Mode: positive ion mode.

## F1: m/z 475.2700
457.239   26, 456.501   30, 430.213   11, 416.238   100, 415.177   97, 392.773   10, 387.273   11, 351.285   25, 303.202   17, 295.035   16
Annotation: Tentative composition C28H35N4O3+. A better scan would help confirm this. Observed at 3.6 min.

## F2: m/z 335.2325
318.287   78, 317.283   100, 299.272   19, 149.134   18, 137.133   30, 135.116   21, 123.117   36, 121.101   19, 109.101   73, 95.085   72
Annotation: Tentative composition C19H31N2O3+. A better scan would help confirm this. Observed at 5.1 min.
Peaks:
95.085: C7H11+
109.101: C8H13+
121.101: C9H13+
123.117: C9H15+
135.116: C10H15+
137.133: C10H17+

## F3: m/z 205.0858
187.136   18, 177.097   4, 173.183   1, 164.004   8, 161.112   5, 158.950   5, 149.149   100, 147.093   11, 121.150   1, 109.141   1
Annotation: Tentative composition C12H13O3+. A better scan would help confirm this. Much of the strong signal is not assigned to this ion. Observed at 3.6 min.

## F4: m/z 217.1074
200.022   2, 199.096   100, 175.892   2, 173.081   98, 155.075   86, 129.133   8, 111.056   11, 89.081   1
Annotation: Neutral losses: H2O to 199.096. Fragments with one fitting formula: 111.056 C5H7N2O+. Observed at 2.8 min.

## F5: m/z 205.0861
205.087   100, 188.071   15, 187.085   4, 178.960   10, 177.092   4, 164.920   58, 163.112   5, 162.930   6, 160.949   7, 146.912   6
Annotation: Tentative composition C12H13O3+. A better scan would help confirm this. Observed at 2.9 min.

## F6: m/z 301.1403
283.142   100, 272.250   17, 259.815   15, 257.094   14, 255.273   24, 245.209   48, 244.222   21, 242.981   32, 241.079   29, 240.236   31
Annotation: Ion formula C16H22NaO4+; adduct and structure open. This ion alone may not settle the call. Observed at 4.7 min.

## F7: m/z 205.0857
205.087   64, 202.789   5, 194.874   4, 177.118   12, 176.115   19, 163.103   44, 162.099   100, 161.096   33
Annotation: Tentative composition C12H13O3+. A better scan would help confirm this. Observed at 5.1 min.

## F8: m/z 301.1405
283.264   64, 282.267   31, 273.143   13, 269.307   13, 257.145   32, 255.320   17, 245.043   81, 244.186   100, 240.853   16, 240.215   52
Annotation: Tentative composition C16H22NaO4+. This ion alone may not settle the call. Observed at 5.0 min.

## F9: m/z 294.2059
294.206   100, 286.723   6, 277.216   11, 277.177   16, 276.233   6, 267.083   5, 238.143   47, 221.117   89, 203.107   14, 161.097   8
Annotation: Ion formula C17H28NO3+; adduct and structure open. A better scan would help confirm this. Observed at 4.8 min.
Peaks:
161.097: C11H13O+
221.117: C13H17O3+ loss of C4H11N
238.143: C13H20NO3+ loss of C4H8
294.206: C17H28NO3+ precursor

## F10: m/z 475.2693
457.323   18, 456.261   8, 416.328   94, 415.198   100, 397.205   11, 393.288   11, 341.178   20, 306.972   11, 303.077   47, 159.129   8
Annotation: Tentative composition C28H35N4O3+. A better scan would help confirm this. Observed at 4.0 min.

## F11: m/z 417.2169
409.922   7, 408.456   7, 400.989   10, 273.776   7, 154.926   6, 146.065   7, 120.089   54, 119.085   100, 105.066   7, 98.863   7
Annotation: Fragments with one fitting formula: 119.085 C9H11+, 105.066 C3H9N2O2+. Ranked ion formulas (unconfirmed): C26H29N2O3+, score 0.31. Observed at 3.6 min.

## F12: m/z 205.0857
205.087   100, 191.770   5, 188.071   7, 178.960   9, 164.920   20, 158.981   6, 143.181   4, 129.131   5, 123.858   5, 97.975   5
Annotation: Tentative composition C12H13O3+. A better scan would help confirm this. Observed at 3.5 min.

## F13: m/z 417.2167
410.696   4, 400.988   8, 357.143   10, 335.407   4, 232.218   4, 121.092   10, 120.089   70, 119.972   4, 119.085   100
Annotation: Fragments with one fitting formula: 119.085 C9H11+. Ranked ion formulas (unconfirmed): C26H29N2O3+, score 0.30. Observed at 4.4 min.

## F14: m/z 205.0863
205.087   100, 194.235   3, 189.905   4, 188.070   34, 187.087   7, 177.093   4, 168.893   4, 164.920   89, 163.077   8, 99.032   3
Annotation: Tentative composition C12H13O3+. A better scan would help confirm this. Observed at 2.7 min.

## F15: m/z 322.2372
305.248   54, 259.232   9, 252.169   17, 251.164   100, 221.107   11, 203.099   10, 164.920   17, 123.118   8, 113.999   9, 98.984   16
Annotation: Tentative composition C19H32NO3+. Observed at 5.2 min.

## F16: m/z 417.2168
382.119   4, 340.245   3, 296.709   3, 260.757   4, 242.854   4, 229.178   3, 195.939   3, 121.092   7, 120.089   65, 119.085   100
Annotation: Fragments with one fitting formula: 119.085 C9H11+. Ranked ion formulas (unconfirmed): C26H29N2O3+, score 0.33. Observed at 3.8 min.

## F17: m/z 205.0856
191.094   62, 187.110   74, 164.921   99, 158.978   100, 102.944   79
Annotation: Ion formula C12H13O3+; adduct and structure open. A better scan would help confirm this. Observed at 3.9 min.

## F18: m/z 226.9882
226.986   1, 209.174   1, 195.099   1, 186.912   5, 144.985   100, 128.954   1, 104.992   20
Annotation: Probably not a sample metabolite as such: salt cluster ion, C4H7O5Na4+. Observed at 2.6 min.

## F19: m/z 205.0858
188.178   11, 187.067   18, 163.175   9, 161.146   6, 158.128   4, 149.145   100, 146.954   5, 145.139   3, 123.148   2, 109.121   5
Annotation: Tentative composition C12H13O3+. A better scan would help confirm this. Much of the strong signal is not assigned to this ion. Observed at 3.1 min.

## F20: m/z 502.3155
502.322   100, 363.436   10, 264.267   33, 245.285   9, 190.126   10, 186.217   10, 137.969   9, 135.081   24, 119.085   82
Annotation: Fragments with one fitting formula: 135.081 C9H11O+, 119.085 C9H11+. Ranked ion formulas (unconfirmed): C29H44NO6+, score 0.47. Observed at 3.7 min.

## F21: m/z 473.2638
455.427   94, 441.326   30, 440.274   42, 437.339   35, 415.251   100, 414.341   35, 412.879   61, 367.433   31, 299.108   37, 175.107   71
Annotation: Tentative composition C26H37N2O6+. A better scan would help confirm this. Much of the strong signal is not assigned to this ion. Observed at 4.5 min.

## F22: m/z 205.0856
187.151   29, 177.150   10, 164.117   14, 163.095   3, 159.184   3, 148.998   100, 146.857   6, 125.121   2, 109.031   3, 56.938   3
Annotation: Ion formula C12H13O3+; adduct and structure open. A better scan would help confirm this. Much of the strong signal is not assigned to this ion. Observed at 3.9 min.

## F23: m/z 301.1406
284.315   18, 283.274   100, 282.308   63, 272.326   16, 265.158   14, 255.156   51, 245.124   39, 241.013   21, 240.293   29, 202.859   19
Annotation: Tentative composition C16H22NaO4+. A better scan would help confirm this. Observed at 5.4 min.

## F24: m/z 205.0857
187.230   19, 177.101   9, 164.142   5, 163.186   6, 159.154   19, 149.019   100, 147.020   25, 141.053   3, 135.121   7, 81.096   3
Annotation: Tentative composition C12H13O3+. A better scan would help confirm this. Much of the strong signal is not assigned to this ion. Observed at 3.5 min.

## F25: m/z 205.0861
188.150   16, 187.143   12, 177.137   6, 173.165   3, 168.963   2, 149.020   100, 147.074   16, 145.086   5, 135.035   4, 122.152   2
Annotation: Tentative composition C12H13O3+. May be an in-source fragment. Much of the strong signal is not assigned to this ion. Observed at 2.9 min.

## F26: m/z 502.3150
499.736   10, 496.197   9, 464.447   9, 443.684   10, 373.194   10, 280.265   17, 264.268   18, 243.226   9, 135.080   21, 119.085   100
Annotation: Fragments with one fitting formula: 119.085 C9H11+. Ranked ion formulas (unconfirmed): C29H44NO6+, score 0.40. Observed at 3.9 min.

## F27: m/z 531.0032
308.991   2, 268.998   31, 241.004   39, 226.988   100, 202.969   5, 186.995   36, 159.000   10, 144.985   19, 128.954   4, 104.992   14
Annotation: Likely inorganic or metal-containing ion. A better scan would help confirm this. Observed at 2.7 min.

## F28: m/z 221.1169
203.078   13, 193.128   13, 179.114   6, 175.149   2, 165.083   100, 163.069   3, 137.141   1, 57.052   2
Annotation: Ion formula C13H17O3+; adduct and structure open. A better scan would help confirm this. Much of the strong signal is not assigned to this ion. Observed at 4.9 min.

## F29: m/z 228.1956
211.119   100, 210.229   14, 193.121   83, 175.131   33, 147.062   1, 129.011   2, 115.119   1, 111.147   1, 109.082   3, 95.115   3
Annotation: Tentative composition C13H26NO2+. Much of the strong signal is not assigned to this ion. Observed at 3.2 min.

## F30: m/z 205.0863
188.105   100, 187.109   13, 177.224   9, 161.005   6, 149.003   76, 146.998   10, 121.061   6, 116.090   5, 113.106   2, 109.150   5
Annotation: Tentative composition C12H13O3+. A better scan would help confirm this. Much of the strong signal is not assigned to this ion. Observed at 2.8 min.

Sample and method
Organism: Homo sapiens
This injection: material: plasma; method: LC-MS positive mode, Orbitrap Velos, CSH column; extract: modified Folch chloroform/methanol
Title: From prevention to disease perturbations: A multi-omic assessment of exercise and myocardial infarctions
